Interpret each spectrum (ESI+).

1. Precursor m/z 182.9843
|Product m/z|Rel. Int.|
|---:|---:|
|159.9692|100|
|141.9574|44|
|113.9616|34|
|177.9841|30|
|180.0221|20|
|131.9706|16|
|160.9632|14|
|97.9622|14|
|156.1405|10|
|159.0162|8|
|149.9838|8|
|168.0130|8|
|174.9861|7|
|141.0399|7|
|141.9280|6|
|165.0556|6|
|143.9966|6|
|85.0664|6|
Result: Likely inorganic or metal-containing ion. Estimated probability 0.80. Retention time: 1.0 min.

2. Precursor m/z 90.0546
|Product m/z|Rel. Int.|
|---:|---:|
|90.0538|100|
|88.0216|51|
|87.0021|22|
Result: Ion formula probably C3H8NO2+. A better scan would help confirm this. Retention time: 1.0 min.

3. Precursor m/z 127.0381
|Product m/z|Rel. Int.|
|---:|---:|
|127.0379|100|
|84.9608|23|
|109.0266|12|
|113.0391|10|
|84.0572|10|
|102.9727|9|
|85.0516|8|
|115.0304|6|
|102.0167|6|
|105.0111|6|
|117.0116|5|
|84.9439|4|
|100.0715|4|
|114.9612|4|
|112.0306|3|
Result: Ion formula probably C6H7O3+. A better scan would help confirm this. Retention time: 1.0 min.

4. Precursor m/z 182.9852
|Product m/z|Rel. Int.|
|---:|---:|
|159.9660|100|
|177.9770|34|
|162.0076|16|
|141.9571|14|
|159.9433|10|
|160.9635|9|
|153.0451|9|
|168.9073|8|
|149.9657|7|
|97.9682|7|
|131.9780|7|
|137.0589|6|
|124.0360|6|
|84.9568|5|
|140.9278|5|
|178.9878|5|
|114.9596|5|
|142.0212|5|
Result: Likely inorganic or metal-containing ion. A better scan would help confirm this. Estimated probability 0.78. Retention time: 1.0 min.

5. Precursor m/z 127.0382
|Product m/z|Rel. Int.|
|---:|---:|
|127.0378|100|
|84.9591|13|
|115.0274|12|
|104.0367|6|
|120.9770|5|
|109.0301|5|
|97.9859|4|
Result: Ion formula probably C6H7O3+. A better scan would help confirm this. Retention time: 1.0 min.

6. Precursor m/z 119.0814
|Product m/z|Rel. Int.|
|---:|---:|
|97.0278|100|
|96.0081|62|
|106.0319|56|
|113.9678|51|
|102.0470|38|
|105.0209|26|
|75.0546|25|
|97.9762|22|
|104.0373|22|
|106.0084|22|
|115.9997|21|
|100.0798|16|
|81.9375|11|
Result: Small ions: 75.0546 C2H7N2O+. No confident formula. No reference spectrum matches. Retention time: 1.0 min.

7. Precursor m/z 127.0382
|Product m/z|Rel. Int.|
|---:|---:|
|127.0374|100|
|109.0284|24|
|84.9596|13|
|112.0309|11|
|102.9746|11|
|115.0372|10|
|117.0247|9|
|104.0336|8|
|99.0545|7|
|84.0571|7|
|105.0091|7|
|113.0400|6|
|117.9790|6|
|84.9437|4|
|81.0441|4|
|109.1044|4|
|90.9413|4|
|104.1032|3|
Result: Ion formula probably C6H7O3+. A better scan would help confirm this. Retention time: 1.0 min.

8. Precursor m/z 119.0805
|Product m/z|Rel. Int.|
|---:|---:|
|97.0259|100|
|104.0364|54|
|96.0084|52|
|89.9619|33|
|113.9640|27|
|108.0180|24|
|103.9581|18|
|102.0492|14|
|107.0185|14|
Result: No confident formula. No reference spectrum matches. Retention time: 1.1 min.

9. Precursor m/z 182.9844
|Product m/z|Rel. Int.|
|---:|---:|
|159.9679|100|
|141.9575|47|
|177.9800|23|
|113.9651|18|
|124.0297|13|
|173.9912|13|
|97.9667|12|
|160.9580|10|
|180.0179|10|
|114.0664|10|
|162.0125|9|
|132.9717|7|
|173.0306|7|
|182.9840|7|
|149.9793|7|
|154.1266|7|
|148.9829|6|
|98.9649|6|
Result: Likely inorganic or metal-containing ion. Estimated probability 0.80. Retention time: 1.1 min.

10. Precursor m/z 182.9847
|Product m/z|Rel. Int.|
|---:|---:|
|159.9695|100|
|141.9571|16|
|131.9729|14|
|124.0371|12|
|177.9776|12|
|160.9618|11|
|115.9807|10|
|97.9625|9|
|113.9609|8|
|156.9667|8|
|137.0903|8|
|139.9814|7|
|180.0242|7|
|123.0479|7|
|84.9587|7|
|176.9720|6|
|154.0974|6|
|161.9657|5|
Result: Likely inorganic or metal-containing ion. A better scan would help confirm this. Estimated probability 0.78. Retention time: 1.1 min.

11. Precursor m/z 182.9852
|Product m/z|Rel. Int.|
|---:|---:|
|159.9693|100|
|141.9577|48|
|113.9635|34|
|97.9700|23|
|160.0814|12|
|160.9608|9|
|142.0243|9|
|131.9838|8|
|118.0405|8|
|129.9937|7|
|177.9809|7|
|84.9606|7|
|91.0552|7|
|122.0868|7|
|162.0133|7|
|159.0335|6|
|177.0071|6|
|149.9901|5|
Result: Likely inorganic or metal-containing ion. Estimated probability 0.80. Retention time: 1.1 min.

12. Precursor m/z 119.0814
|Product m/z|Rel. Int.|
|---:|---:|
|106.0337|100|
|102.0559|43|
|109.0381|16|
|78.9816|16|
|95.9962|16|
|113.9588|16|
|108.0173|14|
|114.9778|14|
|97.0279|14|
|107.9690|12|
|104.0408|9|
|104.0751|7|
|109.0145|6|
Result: Mass differences fit NH3 to 102.0559. Small ions: 102.0559 C4H8NO2+. No confident formula. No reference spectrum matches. Retention time: 1.1 min.

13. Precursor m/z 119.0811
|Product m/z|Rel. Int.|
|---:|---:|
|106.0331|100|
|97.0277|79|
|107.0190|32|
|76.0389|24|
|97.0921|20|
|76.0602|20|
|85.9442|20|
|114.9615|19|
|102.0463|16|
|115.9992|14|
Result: Ion formula probably C4H11N2O2+. Another ion of the same compound would help confirm this. Some main peaks are unassigned, so the spectrum may be mixed. Retention time: 1.2 min.

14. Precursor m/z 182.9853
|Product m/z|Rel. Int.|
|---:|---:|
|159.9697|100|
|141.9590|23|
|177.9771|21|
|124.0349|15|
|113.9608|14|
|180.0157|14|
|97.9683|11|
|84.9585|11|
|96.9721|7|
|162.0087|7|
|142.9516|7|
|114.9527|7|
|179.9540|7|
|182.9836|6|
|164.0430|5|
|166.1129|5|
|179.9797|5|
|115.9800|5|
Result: Likely inorganic or metal-containing ion. Estimated probability 0.80. Retention time: 1.2 min.

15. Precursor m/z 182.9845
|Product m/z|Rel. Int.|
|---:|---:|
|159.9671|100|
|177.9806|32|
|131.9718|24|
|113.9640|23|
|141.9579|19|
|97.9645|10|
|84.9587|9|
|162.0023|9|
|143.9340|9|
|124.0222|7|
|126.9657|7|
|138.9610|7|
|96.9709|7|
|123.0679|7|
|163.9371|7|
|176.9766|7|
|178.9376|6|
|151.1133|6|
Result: Likely inorganic or metal-containing ion. Estimated probability 0.80. Retention time: 1.2 min.

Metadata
Source: Homo sapiens
Instrument: maXis
Sample metadata: blank injection
Study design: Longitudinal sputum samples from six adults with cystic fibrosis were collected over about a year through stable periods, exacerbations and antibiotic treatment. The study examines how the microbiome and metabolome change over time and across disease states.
Material: sputum
Clinical group: cystic fibrosis
Method: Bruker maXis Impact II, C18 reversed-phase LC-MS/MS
Extract: ethyl acetate and methanol
Study: Longitudinal CF Sputum Samples
